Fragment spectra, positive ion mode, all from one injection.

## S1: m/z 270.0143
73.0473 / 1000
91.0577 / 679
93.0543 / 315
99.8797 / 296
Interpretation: Reads as siloxane background ion. RT = 15.0 min

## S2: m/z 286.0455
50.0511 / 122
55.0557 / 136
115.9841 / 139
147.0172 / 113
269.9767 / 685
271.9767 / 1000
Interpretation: Reads as inorganic or metal-containing ion. A better scan would help confirm this. RT = 15.0 min

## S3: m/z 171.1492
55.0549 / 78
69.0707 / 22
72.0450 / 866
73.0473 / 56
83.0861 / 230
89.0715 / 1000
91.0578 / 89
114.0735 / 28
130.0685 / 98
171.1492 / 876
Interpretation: Likely formula C9H18N2O ([M+H]+, ion C9H19N2O+). RT = 15.0 min.
Fragment ions: 171.1492 = precursor; 89.0715 = C3H9N2O+; 83.0861 = C6H11+; 72.0450 = C3H6NO+; 55.0549 = C4H7+
Possible structures for C9H18N2O [M+H]+ (probability): 3-Cyclohexyl-1,1-dimethylurea, CN(C)C(=O)NC1CCCCC1 (0.14); not listed (0.86)

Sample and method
Source given for the study: environmental samples
Acquired on: Q Exactive HF
Preparation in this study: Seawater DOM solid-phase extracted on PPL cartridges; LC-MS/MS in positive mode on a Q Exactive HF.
Material: seawater dissolved organic matter
Method: LC-MS/MS positive mode, Q Exactive HF
Setting: incubation experiment E2
Extract: PPL solid-phase extraction
Title: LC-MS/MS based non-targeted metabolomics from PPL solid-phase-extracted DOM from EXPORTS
Tags: DOM, LC-MS/MS
MassIVE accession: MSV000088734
